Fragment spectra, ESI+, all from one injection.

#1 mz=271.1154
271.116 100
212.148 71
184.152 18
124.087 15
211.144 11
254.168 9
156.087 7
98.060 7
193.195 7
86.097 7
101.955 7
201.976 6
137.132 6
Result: By mass alone: 137.132 C10H17+, 124.087 C6H10N3+, 98.060 C5H8NO+, 86.097 C5H12N+. It comes off at 0.6 min.

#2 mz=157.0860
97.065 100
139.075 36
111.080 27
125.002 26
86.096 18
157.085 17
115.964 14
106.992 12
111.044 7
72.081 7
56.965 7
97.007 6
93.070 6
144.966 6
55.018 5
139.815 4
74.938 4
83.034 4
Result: Neutral losses: H2O to 139.075, CH2O2 to 111.080, C2H4O2 to 97.065. By mass alone: 111.080 C7H11O+, 111.044 C6H7O2+, 97.065 C6H9O+, 93.070 C7H9+, 55.018 C3H3O+. It comes off at 0.7 min.

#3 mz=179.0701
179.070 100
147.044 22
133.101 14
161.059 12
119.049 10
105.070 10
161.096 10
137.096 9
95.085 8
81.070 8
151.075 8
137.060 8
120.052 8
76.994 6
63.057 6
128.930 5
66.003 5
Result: C10H11O3+; most likely C10H10O3 as [M+H]+. No structure assigned. It comes off at 0.9 min.
Candidates for C10H10O3 [M+H]+, with the chance of each: 0.17 Methyl 4-hydroxycinnamate, COC(=O)C=Cc1ccc(O)cc1; 0.07 Coniferyl aldehyde, COc1cc(C=CC=O)ccc1O; 0.04 3-(3-hydroxy-4-methoxyphenyl)prop-2-enal, COc1ccc(C=CC=O)cc1O; 0.72 none of these
Peak assignments: 81.070 C6H9+; 95.085 C7H11+; 105.070 C8H9+; 119.049 C8H7O+; 137.060 C8H9O2+; 147.044 C9H7O2+; 151.075 C9H11O2+; 161.059 C10H9O2+; 179.070 precursor

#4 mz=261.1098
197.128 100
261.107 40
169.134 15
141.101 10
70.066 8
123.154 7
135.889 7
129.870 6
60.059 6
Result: By mass alone: 169.134 C9H17N2O+, 70.066 C4H8N+. It comes off at 1.2 min.

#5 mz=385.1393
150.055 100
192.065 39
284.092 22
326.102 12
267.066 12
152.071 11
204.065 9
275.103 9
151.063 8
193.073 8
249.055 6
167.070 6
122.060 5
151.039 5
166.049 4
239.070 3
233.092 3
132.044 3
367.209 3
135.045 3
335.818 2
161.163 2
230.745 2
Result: [M+H]+ of C20H20N2O6; a weak lead is N-Acetyldopamine dimer-2, CC(=O)NC=Cc1ccc2c(c1)OC(c1ccc(O)c(O)c1)C(NC(C)=O)O2 or something close to it. Class: Benzodioxanes. It comes off at 2.2 min.
Candidates for C20H20N2O6 [M+H]+, with the chance of each: 0.21 N-Acetyldopamine dimer-2, CC(=O)NC=Cc1ccc2c(c1)OC(c1ccc(O)c(O)c1)C(NC(C)=O)O2; 0.21 CC(=O)NC=Cc1ccc2c(c1)OC(NC(C)=O)C(c1ccc(O)c(O)c1)O2; 0.04 CC(=O)NC1Oc2ccc(C=C(N)C(C)=O)cc2OC1c1ccc(O)c(O)c1; 0.54 none of these
Peak assignments: 122.060 C7H8NO+; 150.055 C8H8NO2+; 151.039 C8H7O3+; 152.071 C8H10NO2+; 166.049 C8H8NO3+; 167.070 C9H11O3+; 192.065 C10H10NO3+; 204.065 C11H10NO3+; 249.055 C16H9O3+; 267.066 C16H11O4+; 275.103 C14H15N2O4+; 284.092 C16H14NO4+; 326.102 C18H16NO5+

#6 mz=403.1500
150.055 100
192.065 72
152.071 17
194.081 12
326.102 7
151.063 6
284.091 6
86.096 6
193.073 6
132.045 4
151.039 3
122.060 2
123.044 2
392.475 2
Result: Ranked ion formulas (unconfirmed): C20H23N2O7+ (score 0.71, explains 88%). The first would be C20H22N2O7 as [M+H]+. If C20H23N2O7+: fragments: 326.102 C18H16NO5+, 284.091 C16H14NO4+, 194.081 C10H12NO3+, 192.065 C10H10NO3+, 152.071 C8H10NO2+, 150.055 C8H8NO2+, 86.096 C5H12N+. It comes off at 2.5 min.

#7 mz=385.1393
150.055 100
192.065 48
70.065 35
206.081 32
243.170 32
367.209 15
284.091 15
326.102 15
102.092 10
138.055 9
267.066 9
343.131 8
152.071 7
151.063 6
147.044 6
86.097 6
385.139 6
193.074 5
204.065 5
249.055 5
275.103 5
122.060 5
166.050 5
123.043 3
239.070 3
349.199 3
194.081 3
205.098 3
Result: [M+H]+ of C20H20N2O6; a weak lead is N-Acetyldopamine dimer-2, CC(=O)NC=Cc1ccc2c(c1)OC(c1ccc(O)c(O)c1)C(NC(C)=O)O2 or something close to it. Class: Benzodioxanes. It comes off at 2.6 min.
Candidates for C20H20N2O6 [M+H]+, with the chance of each: 0.20 N-Acetyldopamine dimer-2, CC(=O)NC=Cc1ccc2c(c1)OC(c1ccc(O)c(O)c1)C(NC(C)=O)O2; 0.20 CC(=O)NC=Cc1ccc2c(c1)OC(NC(C)=O)C(c1ccc(O)c(O)c1)O2; 0.04 CC(=O)NC1Oc2ccc(C=C(N)C(C)=O)cc2OC1c1ccc(O)c(O)c1; 0.56 none of these
Peak assignments: 70.065 C4H8N+; 86.097 C5H12N+; 102.092 C5H12NO+; 122.060 C7H8NO+; 138.055 C7H8NO2+; 147.044 C9H7O2+; 150.055 C8H8NO2+; 152.071 C8H10NO2+; 166.050 C8H8NO3+; 192.065 C10H10NO3+; 204.065 C11H10NO3+; 206.081 C11H12NO3+; 249.055 C16H9O3+; 267.066 C16H11O4+; 275.103 C14H15N2O4+; 284.091 C16H14NO4+; 326.102 C18H16NO5+; 385.139 precursor

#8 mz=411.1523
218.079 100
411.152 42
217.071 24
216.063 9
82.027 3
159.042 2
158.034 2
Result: Ranked ion formulas (unconfirmed): C20H24N2NaO6+ (score 0.33, explains 88%); C17H28KN2O7+ (score 0.13, explains 82%). It comes off at 2.7 min.

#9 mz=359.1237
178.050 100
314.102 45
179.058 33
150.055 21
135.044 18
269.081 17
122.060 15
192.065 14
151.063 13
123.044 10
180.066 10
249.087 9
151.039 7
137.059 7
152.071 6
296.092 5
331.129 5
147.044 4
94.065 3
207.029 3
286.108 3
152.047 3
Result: C18H19N2O6+; most likely C18H18N2O6 as [M+H]+. No structure assigned. It comes off at 2.9 min.
Peak assignments: 122.060 C7H8NO+; 123.044 C7H7O2+; 135.044 C8H7O2+; 137.059 C8H9O2+; 147.044 C9H7O2+; 150.055 C8H8NO2+; 151.039 C8H7O3+; 151.063 C8H9NO2+•; 152.071 C8H10NO2+; 178.050 C9H8NO3+; 179.058 C9H9NO3+•; 180.066 C9H10NO3+; 192.065 C10H10NO3+; 249.087 C12H13N2O4+; 269.081 C16H13O4+; 296.092 C17H14NO4+; 314.102 C17H16NO5+; 331.129 C17H19N2O5+

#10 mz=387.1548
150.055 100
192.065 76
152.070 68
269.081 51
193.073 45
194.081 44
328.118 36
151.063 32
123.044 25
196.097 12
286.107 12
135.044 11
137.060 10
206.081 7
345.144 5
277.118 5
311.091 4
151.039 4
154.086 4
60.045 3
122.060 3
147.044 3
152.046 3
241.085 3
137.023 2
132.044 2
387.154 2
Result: [M+H]+ of C20H22N2O6; a weak lead is N-Acetyldopamine dimer-3, CC(=O)NCCc1ccc2c(c1)OC(NC(C)=O)C(c1ccc(O)c(O)c1)O2 or something close to it. Class: Benzodioxanes. It comes off at 3.0 min.
Candidates for C20H22N2O6 [M+H]+, with the chance of each: 0.25 N-Acetyldopamine dimer-3, CC(=O)NCCc1ccc2c(c1)OC(NC(C)=O)C(c1ccc(O)c(O)c1)O2; 0.25 N-Acetyldopamine dimer-1, CC(=O)NCCc1ccc2c(c1)OC(c1ccc(O)c(O)c1)C(NC(C)=O)O2; 0.50 none of these
Peak assignments: 123.044 C7H7O2+; 135.044 C8H7O2+; 137.060 C8H9O2+; 150.055 C8H8NO2+; 151.063 C8H9NO2+•; 152.070 C8H10NO2+; 192.065 C10H10NO3+; 193.073 C10H11NO3+•; 194.081 C10H12NO3+; 196.097 C10H14NO3+; 206.081 C11H12NO3+; 269.081 C16H13O4+; 277.118 C14H17N2O4+; 286.107 C16H16NO4+; 328.118 C18H18NO5+; 345.144 C18H21N2O5+; 387.154 precursor

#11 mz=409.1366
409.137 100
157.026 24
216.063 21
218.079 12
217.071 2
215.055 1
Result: Tentative composition C20H22N2NaO6+. A better scan would help confirm this. It comes off at 3.0 min.
Peak assignments: 157.026 C8H6NaO2+; 216.063 C10H11NNaO3+; 217.071 C9H13O6+; 218.079 C10H13NNaO3+; 409.137 precursor

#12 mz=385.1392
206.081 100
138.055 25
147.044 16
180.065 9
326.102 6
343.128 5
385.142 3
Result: C20H21N2O6+; most likely C20H20N2O6 as [M+H]+. No structure assigned. It comes off at 3.0 min.
Peak assignments: 138.055 C7H8NO2+; 147.044 C9H7O2+; 180.065 C9H10NO3+; 206.081 C11H12NO3+; 326.102 C18H16NO5+; 343.128 C18H19N2O5+; 385.142 precursor

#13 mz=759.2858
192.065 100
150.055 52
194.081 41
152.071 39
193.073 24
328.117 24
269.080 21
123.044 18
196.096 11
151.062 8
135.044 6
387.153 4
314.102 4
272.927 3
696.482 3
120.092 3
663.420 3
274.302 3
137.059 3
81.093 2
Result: By mass alone: 152.071 C8H10NO2+, 123.044 C7H7O2+. It comes off at 3.0 min.

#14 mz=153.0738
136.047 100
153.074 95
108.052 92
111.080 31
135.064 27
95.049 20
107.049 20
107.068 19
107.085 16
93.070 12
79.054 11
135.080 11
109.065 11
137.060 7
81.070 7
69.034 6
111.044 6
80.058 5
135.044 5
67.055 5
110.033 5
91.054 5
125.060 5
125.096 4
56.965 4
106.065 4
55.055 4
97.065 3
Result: Neutral losses: NH3 to 136.047, H2O to 135.064, CH3NO to 108.052, CH2O2 to 107.068. By mass alone: 107.085 C8H11+, 93.070 C7H9+, 81.070 C6H9+, 79.054 C6H7+. It comes off at 3.1 min.

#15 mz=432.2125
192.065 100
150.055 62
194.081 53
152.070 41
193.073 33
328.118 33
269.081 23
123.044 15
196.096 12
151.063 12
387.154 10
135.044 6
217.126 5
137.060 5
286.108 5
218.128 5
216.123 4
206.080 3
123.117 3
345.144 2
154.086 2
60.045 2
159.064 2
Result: Tentative composition C22H30N3O6+. It comes off at 3.1 min.
Peak assignments: 123.044 C7H7O2+; 135.044 C8H7O2+; 137.060 C8H9O2+; 150.055 C8H8NO2+; 151.063 C8H9NO2+•; 152.070 C8H10NO2+; 192.065 C10H10NO3+; 193.073 C10H11NO3+•; 194.081 C10H12NO3+; 196.096 C10H14NO3+; 269.081 C16H13O4+; 286.108 C16H16NO4+; 328.118 C18H18NO5+; 387.154 C20H23N2O6+

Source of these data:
Source given for the study: environmental samples
Mass spectrometer: Q Exactive
Method: C18 reversed-phase, positive mode, Q Exactive DDA
Title: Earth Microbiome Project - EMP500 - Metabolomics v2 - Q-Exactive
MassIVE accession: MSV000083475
